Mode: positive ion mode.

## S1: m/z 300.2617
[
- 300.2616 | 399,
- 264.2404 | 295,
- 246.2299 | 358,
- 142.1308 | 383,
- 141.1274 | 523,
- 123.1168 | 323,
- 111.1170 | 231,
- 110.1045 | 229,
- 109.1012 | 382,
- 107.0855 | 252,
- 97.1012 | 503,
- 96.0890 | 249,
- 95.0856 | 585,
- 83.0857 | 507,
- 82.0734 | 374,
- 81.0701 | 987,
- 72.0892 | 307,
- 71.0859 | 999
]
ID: Likely formula C18H34O3 ([M+H]+, ion C18H35O3+). What was isolated is the M+1 isotope of that ion. RT = 523 s

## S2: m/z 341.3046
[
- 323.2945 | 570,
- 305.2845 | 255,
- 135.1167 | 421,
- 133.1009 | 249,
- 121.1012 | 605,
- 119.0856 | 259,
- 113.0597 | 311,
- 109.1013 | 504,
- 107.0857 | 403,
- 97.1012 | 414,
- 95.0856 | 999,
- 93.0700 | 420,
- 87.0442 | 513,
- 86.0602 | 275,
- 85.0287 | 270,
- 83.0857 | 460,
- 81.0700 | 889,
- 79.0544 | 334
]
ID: Likely formula C21H40O3 ([M+H]+, ion C21H41O3+). RT = 524 s.
Peak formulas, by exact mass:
m/z 323.2945 C21H39O2+ (loss of H2O)
m/z 305.2845 C21H37O+ (loss of 2 H2O)
m/z 135.1167 C10H15+
m/z 133.1009 C10H13+
m/z 121.1012 C9H13+
m/z 119.0856 C9H11+
m/z 113.0597 C6H9O2+
m/z 109.1013 C8H13+
m/z 107.0857 C8H11+
m/z 97.1012 C7H13+
m/z 95.0856 C7H11+
m/z 93.0700 C7H9+
m/z 87.0442 C4H7O2+
m/z 85.0287 C4H5O2+
m/z 83.0857 C6H11+
m/z 81.0700 C6H9+
m/z 79.0544 C6H7+

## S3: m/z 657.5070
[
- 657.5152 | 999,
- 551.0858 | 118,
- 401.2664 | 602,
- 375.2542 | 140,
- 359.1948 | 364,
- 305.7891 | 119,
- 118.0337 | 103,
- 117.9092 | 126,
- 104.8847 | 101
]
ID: Best ion formula, uncertain: C39H70NaO6+. RT = 524 s

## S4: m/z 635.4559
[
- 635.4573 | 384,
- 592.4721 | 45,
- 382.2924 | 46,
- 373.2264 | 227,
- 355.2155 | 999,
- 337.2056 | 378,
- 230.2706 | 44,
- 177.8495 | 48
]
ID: Ranked ion formulas (unconfirmed): C34H69O6P2+ 0.17. RT = 526 s

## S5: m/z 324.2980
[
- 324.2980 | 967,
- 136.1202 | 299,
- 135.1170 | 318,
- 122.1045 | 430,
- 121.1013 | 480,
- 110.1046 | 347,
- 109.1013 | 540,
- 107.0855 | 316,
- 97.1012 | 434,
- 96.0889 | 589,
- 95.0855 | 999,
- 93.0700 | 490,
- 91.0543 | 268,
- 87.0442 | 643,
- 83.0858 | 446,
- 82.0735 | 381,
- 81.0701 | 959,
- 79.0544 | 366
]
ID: Ion formula C21H39O2+; adduct and structure open. What was isolated is the M+1 isotope of that ion. RT = 526 s

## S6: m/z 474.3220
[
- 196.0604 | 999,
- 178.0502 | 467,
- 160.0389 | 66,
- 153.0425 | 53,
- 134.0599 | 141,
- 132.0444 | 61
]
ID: Ranked ion formulas (unconfirmed): C28H44NO5+ 0.85. Top candidate: [M+H]+ of C28H43NO5. If C28H44NO5+: main product ions: 196.0604 C9H10NO4+, 178.0502 C9H8NO3+, 160.0389 C9H6NO2+, 134.0599 C8H8NO+, 132.0444 C8H6NO+. RT = 535 s

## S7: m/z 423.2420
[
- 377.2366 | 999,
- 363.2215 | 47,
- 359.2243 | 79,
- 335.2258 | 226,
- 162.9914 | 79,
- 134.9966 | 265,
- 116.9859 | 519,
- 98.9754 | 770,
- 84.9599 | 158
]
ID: Ranked ion formulas (unconfirmed): C20H41O5P2+ 0.15. Mass differences fit CH2O2 to 377.2366. RT = 547 s

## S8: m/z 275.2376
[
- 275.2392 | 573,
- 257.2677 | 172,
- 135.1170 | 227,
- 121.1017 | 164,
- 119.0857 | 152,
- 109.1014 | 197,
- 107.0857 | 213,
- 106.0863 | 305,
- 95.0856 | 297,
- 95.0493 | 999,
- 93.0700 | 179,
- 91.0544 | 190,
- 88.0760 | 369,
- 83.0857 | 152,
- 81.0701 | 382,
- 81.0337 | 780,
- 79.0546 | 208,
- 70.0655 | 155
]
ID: Small ions: 135.1170 C10H15+, 121.1017 C9H13+, 119.0857 C9H11+, 109.1014 C8H13+, 107.0857 C8H11+, 95.0856 C7H11+, 95.0493 C6H7O+, 93.0700 C7H9+, 91.0544 C7H7+, 83.0857 C6H11+, 81.0701 C6H9+, 81.0337 C5H5O+, 79.0546 C6H7+, 70.0655 C4H8N+. RT = 567 s

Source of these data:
The study covers: Homo sapiens, Solanum lycopersicum
MS platform: Q Exactive
Sample: material: mixture of extracts; group: mixture percent fecal 1_fecal 2_tomato_serum: 50_50_0_0; extract: 70/30 methanol/water, SPE; method: C18 chromatography, positive mode, Q Exactive
Study: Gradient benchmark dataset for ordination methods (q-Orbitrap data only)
